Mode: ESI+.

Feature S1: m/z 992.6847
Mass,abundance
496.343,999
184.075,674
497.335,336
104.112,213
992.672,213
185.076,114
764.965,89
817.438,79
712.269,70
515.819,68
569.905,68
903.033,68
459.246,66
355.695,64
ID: Tentative composition C48H101N2O14P2+. The selected precursor is its M+1 isotope peak. (p = 0.86). Elutes at 371 s.

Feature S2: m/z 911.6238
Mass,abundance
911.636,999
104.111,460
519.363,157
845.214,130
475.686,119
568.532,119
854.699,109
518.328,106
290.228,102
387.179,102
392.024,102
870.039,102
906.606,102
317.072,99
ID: Ion formula C45H92NaO16+; adduct and structure open. This ion alone may not settle the call. Elutes at 371 s.

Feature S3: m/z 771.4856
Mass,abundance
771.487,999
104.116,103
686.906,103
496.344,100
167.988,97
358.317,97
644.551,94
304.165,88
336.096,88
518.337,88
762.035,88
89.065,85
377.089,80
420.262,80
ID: Tentative composition C40H72N2O10P+. A better scan would help confirm this. Elutes at 372 s.

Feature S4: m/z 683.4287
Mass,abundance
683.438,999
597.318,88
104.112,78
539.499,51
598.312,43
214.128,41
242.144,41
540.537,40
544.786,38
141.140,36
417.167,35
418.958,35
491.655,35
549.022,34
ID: By mass alone: 141.140 C8H17N2+. No confident formula. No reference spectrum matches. Elutes at 374 s.

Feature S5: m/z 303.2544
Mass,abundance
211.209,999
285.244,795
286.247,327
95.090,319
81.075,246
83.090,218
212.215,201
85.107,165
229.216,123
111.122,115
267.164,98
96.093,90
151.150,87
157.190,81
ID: Ion formula C17H35O4+; adduct and structure open. A better scan would help confirm this. Some main peaks are unassigned, so the spectrum may be mixed. Elutes at 376 s.

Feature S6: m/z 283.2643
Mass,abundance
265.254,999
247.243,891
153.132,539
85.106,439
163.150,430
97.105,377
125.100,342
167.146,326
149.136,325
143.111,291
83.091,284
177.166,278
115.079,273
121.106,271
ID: Ion formula C18H35O2+; adduct and structure open. A better scan would help confirm this. Some main peaks are unassigned, so the spectrum may be mixed. Elutes at 378 s.

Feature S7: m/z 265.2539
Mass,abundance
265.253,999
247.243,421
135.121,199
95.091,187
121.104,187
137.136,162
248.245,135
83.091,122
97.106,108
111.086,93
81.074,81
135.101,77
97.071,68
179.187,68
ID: Tentative composition C18H33O+. Elutes at 379 s.

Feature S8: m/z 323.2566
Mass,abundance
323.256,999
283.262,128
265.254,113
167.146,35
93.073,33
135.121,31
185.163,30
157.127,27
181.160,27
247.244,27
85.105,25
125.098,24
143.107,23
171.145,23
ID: Ion formula C20H35O3+; adduct and structure open. A better scan would help confirm this. Elutes at 379 s.

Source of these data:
Species: Homo sapiens
Mass spectrometer: impact
This injection: method: C18 reverse phase, ESI positive, Maxis Impact HD; material: feces; extract: ethanol-water (9:1); clinical group: healthy; time: day 6
Project: Malawi Legume Study
Tags: Stool, metabolomics
